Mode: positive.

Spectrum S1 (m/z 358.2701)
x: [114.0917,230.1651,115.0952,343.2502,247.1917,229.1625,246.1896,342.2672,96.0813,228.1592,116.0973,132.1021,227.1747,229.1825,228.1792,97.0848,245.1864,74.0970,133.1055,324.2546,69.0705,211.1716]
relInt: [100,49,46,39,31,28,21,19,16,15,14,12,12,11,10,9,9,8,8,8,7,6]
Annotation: [M+H]+ of C18H35N3O4; a weak lead is 6-[6-(6-aminohexanoylamino)hexanoylamino]hexanoic acid, NCCCCCC(=O)NCCCCCC(=O)NCCCCCC(=O)O or something close to it. tR 2.3 min.

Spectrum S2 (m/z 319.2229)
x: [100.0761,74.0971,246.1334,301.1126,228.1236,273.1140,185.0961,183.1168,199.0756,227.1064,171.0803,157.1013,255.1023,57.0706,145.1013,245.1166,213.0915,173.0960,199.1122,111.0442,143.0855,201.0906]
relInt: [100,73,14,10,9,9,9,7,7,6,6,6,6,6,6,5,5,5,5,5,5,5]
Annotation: Ion C15H31N2O5+, likely [M+NH4]+ of C15H27NO5; structure open. This scan alone may not settle the call. (p = 0.75). tR 2.4 min.
Peaks: 246.1334 C11H20NO5+; 173.0960 C12H13O+; 171.0803 C12H11O+; 157.1013 C12H13+; 145.1013 C11H13+; 143.0855 C11H11+; 111.0442 C6H7O2+; 100.0761 C5H10NO+; 74.0971 C4H12N+; 57.0706 C4H9+

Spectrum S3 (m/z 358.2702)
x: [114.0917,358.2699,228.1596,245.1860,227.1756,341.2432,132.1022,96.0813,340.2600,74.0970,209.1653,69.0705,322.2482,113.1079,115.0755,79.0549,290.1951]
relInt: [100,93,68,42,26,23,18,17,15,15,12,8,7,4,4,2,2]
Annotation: Likely 6-[6-(6-aminohexanoylamino)hexanoylamino]hexanoic acid, NCCCCCC(=O)NCCCCCC(=O)NCCCCCC(=O)O (C18H35N3O4, [M+H]+). (p = 0.71). tR 2.4 min.
Peaks: 358.2699 C18H36N3O4+ precursor; 340.2600 C18H34N3O3+; 245.1860 C12H25N2O3+ (piece *NCCCCCC(=O)NCCCCCC(=O)O); 228.1596 C12H22NO3+ (piece *CCCCCC(=O)NCCCCCC(=O)O); 227.1756 C12H23N2O2+ (piece *C(=O)CCCCCNC(=O)CCCCCN); 209.1653 C12H21N2O+; 132.1022 C6H14NO2+ (piece *NCCCCCC(=O)O); 114.0917 C6H12NO+ (piece *C(=O)CCCCCN); 113.1079 C6H13N2+; 96.0813 C6H10N+; 74.0970 C4H12N+ (piece *CCCCN); 69.0705 C5H9+
Ranked candidates for C18H35N3O4 [M+H]+: 6-[6-(6-aminohexanoylamino)hexanoylamino]hexanoic acid, NCCCCCC(=O)NCCCCCC(=O)NCCCCCC(=O)O 71%; none of these 29%

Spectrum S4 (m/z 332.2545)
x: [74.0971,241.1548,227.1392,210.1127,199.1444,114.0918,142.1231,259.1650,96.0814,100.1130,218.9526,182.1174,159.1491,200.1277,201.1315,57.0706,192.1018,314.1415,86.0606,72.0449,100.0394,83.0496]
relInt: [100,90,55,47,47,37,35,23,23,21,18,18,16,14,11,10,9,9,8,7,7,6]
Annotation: Low-mass fragments fit 142.1231 C8H16NO+, 114.0918 C6H12NO+, 100.0394 C4H6NO2+, 96.0814 C6H10N+, 86.0606 C4H8NO+, 83.0496 C5H7O+, 74.0971 C4H12N+, 72.0449 C3H6NO+. Formula candidates: C16H34N3O4+ (score 0.15, explains 39%). tR 2.5 min.

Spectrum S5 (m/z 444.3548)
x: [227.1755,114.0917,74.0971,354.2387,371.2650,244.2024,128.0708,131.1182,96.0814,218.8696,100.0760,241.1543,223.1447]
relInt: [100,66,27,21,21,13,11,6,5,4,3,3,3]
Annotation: Low-mass fragments fit 131.1182 C6H15N2O+, 128.0708 C6H10NO2+, 114.0917 C6H12NO+, 74.0971 C4H12N+. tR 2.6 min.

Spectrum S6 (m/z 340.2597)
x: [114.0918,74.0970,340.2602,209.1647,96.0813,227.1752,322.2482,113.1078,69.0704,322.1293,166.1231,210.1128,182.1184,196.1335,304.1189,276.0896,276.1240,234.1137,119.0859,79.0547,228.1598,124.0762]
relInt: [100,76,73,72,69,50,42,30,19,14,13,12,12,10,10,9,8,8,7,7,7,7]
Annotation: Likely O=C1CCCCCNC(=O)CCCCCNC(=O)CCCCCN1 (C18H33N3O3, [M+H]+). (p = 0.71). tR 2.6 min.
Peaks: 340.2602 C18H34N3O3+ precursor; 228.1598 C12H22NO3+; 227.1752 C12H23N2O2+; 210.1128 C11H16NO3+; 209.1647 C12H21N2O+; 196.1335 C11H18NO2+; 182.1184 C10H16NO2+; 166.1231 C10H16NO+; 124.0762 C7H10NO+; 119.0859 C9H11+; 114.0918 C6H12NO+; 113.1078 C6H13N2+; 96.0813 C6H10N+; 79.0547 C6H7+; 74.0970 C4H12N+; 69.0704 C5H9+
Ranked candidates for C18H33N3O3 [M+H]+: O=C1CCCCCNC(=O)CCCCCNC(=O)CCCCCN1 71%; none of these 29%

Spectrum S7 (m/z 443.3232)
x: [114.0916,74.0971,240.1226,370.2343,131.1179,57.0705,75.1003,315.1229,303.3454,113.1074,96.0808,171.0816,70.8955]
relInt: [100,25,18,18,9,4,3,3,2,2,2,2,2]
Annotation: Formula candidates: C22H43N4O5+ (score 0.67, explains 77%). If right, neutral C22H42N4O5, [M+H]+. Under C22H43N4O5+: main product ions: 370.2343 C18H32N3O5+, 131.1179 C6H15N2O+, 114.0916 C6H12NO+, 74.0971 C4H12N+. tR 2.8 min.

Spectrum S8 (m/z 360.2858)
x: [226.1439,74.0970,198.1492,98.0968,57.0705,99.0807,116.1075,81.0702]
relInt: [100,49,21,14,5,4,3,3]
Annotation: Formula candidates: C18H38N3O4+ (score 0.60, explains 56%). Under C18H38N3O4+: main product ions: 198.1492 C11H20NO2+, 98.0968 C6H12N+, 74.0970 C4H12N+, 57.0705 C4H9+. tR 2.8 min.

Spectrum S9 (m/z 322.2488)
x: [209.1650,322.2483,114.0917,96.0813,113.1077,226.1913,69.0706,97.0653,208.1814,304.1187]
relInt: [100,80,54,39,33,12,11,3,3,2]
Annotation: Ion formula probably C18H32N3O2+. (p = 0.83). tR 2.9 min.
Peaks: 322.2483 C18H32N3O2+ precursor; 226.1913 C12H24N3O+; 209.1650 C12H21N2O+; 114.0917 C6H12NO+; 113.1077 C6H13N2+; 96.0813 C6H10N+; 69.0706 C5H9+

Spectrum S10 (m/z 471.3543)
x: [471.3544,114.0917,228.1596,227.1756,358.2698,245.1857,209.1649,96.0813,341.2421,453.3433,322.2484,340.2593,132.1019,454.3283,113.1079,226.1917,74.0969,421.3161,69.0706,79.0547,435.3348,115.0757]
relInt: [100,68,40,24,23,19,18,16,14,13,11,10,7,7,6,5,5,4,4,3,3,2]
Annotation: Likely NCCCCCC(=O)NCCCCCC(=O)NCCCCCC(=O)NCCCCCC(=O)O (C24H46N4O5, [M+H]+). Likely class: Fatty Acyls. (p = 0.77). tR 3.0 min.
Peaks: 471.3544 C24H47N4O5+ precursor; 454.3283 C24H44N3O5+; 228.1596 C12H22NO3+ (piece *CCCCCC(=O)NCCCCCC(=O)O); 227.1756 C12H23N2O2+ (piece *C(=O)CCCCCNC(=O)CCCCCN); 226.1917 C12H24N3O+; 209.1649 C12H21N2O+; 132.1019 C6H14NO2+ (piece *NCCCCCC(=O)O); 114.0917 C6H12NO+ (piece *C(=O)CCCCCN); 113.1079 C6H13N2+; 96.0813 C6H10N+; 79.0547 C6H7+; 74.0969 C4H12N+ (piece *CCCCN); 69.0706 C5H9+
Ranked candidates for C24H46N4O5 [M+H]+: NCCCCCC(=O)NCCCCCC(=O)NCCCCCC(=O)NCCCCCC(=O)O 77%; none of these 23%

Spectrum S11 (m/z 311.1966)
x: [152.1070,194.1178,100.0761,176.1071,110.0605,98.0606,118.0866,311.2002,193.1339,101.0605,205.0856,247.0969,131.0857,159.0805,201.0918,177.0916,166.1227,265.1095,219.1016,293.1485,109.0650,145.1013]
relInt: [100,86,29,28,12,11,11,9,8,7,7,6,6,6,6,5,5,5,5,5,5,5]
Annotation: Ion formula probably C16H27N2O4+. (p = 0.52). tR 3.0 min.
Peaks: 311.2002 C16H27N2O4+ precursor; 219.1016 C13H15O3+; 201.0918 C13H13O2+; 194.1178 C11H16NO2+; 193.1339 C11H17N2O+; 177.0916 C11H13O2+; 176.1071 C11H14NO+; 166.1227 C10H16NO+; 159.0805 C11H11O+; 152.1070 C9H14NO+; 145.1013 C11H13+; 131.0857 C10H11+; 118.0866 C5H12NO2+; 110.0605 C6H8NO+; 109.0650 C7H9O+; 101.0605 C5H9O2+; 100.0761 C5H10NO+; 98.0606 C5H8NO+

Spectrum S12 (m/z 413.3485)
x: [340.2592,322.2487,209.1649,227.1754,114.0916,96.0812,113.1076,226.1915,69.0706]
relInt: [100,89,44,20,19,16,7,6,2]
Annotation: Low-mass fragments fit 114.0916 C6H12NO+, 113.1076 C6H13N2+, 96.0812 C6H10N+. tR 3.0 min.

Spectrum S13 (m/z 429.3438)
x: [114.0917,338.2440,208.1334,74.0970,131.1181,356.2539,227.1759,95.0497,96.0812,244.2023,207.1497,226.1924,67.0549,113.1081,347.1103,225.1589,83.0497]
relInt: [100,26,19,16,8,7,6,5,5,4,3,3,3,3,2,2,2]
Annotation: Low-mass fragments fit 131.1181 C6H15N2O+, 114.0917 C6H12NO+, 74.0970 C4H12N+. Formula candidates: C22H45N4O4+ (score 0.21, explains 72%). tR 3.1 min.

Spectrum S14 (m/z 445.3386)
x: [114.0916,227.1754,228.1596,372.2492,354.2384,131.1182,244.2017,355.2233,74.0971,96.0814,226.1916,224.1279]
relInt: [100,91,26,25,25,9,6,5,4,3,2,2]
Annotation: Low-mass fragments fit 131.1182 C6H15N2O+, 114.0916 C6H12NO+. Formula candidates: C22H45N4O5+ (score 0.13, explains 73%). tR 3.1 min.

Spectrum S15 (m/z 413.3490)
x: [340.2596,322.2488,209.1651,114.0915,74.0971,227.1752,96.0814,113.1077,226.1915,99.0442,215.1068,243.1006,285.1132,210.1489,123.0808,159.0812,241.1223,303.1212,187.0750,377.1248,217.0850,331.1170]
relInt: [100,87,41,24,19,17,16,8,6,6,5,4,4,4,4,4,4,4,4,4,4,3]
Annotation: Ion C22H45N4O3+, likely [M+H]+ of C22H44N4O3; structure open. This scan alone may not settle the call. (p = 0.86). tR 3.1 min.
Peaks: 340.2596 C18H34N3O3+; 227.1752 C12H23N2O2+; 226.1915 C12H24N3O+; 215.1068 C14H15O2+; 210.1489 C12H20NO2+; 209.1651 C12H21N2O+; 159.0812 C11H11O+; 123.0808 C8H11O+; 114.0915 C6H12NO+; 113.1077 C6H13N2+; 99.0442 C5H7O2+; 96.0814 C6H10N+; 74.0971 C4H12N+

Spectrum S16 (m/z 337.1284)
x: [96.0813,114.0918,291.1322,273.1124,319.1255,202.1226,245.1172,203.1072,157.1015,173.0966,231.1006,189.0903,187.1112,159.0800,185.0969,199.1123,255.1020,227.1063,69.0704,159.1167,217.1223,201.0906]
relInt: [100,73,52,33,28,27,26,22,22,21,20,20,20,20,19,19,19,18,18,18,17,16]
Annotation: Ion C17H21O7+, likely [M+H]+ of C17H20O7; structure open. (p = 0.89). tR 3.2 min.
Peaks: 273.1124 C16H17O4+; 255.1020 C16H15O3+; 245.1172 C15H17O3+; 217.1223 C14H17O2+; 203.1072 C13H15O2+; 199.1123 C14H15O+; 185.0969 C13H13O+; 173.0966 C12H13O+; 159.1167 C12H15+; 159.0800 C11H11O+; 157.1015 C12H13+; 69.0704 C5H9+

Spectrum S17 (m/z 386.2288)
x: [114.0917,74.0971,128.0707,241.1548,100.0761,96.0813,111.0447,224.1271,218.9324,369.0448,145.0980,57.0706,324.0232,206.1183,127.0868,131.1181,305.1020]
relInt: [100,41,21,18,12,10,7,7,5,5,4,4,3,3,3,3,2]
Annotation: Ion C18H32N3O6+, likely [M+H]+ of C18H31N3O6; structure open. This scan alone may not settle the call. (p = 0.76). tR 3.2 min.
Peaks: 241.1548 C12H21N2O3+; 145.0980 C6H13N2O2+; 128.0707 C6H10NO2+; 114.0917 C6H12NO+; 111.0447 C6H7O2+; 100.0761 C5H10NO+; 96.0813 C6H10N+; 74.0971 C4H12N+; 57.0706 C4H9+

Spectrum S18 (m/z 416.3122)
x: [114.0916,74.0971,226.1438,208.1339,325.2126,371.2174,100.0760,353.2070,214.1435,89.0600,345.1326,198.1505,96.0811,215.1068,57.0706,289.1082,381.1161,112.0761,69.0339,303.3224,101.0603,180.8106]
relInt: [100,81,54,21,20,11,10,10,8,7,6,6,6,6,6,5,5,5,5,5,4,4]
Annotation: Formula candidates: C21H42N3O5+ (score 0.56, explains 63%). If right, neutral C21H41N3O5, [M+H]+. Under C21H42N3O5+: fragment formulas: 226.1438 C12H20NO3+, 215.1068 C14H15O2+, 214.1435 C11H20NO3+, 208.1339 C12H18NO2+, 114.0916 C6H12NO+, 112.0761 C6H10NO+, 101.0603 C5H9O2+, 100.0760 C5H10NO+, 96.0811 C6H10N+, 74.0971 C4H12N+, 69.0339 C4H5O+, 57.0706 C4H9+. tR 3.3 min.

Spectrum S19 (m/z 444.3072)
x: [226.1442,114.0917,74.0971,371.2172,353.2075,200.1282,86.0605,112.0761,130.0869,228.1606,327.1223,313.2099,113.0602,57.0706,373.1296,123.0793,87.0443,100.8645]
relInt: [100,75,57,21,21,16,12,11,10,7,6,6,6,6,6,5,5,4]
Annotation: Low-mass fragments fit 130.0869 C6H12NO2+, 114.0917 C6H12NO+, 113.0602 C6H9O2+, 112.0761 C6H10NO+, 87.0443 C4H7O2+, 86.0605 C4H8NO+, 74.0971 C4H12N+. Formula candidates: C22H42N3O6+ (score 0.44, explains 70%). tR 3.3 min.

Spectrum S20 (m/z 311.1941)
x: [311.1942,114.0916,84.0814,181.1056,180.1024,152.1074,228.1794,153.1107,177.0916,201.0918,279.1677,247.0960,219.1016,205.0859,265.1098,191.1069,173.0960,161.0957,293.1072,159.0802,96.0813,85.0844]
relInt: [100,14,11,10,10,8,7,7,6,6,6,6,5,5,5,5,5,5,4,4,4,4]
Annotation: Neutral losses: CH4O to 279.1677. Low-mass fragments fit 114.0916 C6H12NO+, 96.0813 C6H10N+, 84.0814 C5H10N+. tR 3.3 min.

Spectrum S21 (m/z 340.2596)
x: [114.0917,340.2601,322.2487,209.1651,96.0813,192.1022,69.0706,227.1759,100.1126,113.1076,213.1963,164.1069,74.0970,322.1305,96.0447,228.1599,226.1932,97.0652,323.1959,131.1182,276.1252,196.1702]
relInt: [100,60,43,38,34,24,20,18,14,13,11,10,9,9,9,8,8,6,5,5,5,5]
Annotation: Likely O=C1CCCCCNC(=O)CCCCCNC(=O)CCCCCN1 (C18H33N3O3, [M+H]+). (p = 0.72). tR 3.3 min.
Peaks: 340.2601 C18H34N3O3+ precursor; 228.1599 C12H22NO3+; 227.1759 C12H23N2O2+; 213.1963 C12H25N2O+; 209.1651 C12H21N2O+; 196.1702 C12H22NO+; 164.1069 C10H14NO+; 131.1182 C6H15N2O+; 114.0917 C6H12NO+; 113.1076 C6H13N2+; 100.1126 C6H14N+; 97.0652 C6H9O+; 96.0813 C6H10N+; 96.0447 C5H6NO+; 74.0970 C4H12N+; 69.0706 C5H9+
Ranked candidates for C18H33N3O3 [M+H]+: O=C1CCCCCNC(=O)CCCCCNC(=O)CCCCCN1 72%; none of these 28%

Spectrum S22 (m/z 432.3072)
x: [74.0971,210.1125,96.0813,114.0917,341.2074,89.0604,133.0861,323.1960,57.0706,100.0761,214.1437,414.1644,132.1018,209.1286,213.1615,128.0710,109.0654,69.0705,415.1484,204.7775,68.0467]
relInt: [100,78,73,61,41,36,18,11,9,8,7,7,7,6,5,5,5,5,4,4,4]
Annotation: Ion formula probably C21H42N3O6+. This scan alone may not settle the call. (p = 0.75). tR 3.4 min.
Peaks: 214.1437 C11H20NO3+; 210.1125 C11H16NO3+; 209.1286 C11H17N2O2+; 132.1018 C6H14NO2+; 128.0710 C6H10NO2+; 114.0917 C6H12NO+; 109.0654 C7H9O+; 100.0761 C5H10NO+; 96.0813 C6H10N+; 74.0971 C4H12N+; 69.0705 C5H9+; 57.0706 C4H9+

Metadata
Source given for the study: environmental samples
Acquired on: Q Exactive HF
Preparation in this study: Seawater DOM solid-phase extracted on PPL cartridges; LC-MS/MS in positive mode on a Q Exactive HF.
Setting: incubation experiment E2
Method: LC-MS/MS positive mode, Q Exactive HF
Material: seawater dissolved organic matter
Extract: PPL solid-phase extraction
Dataset: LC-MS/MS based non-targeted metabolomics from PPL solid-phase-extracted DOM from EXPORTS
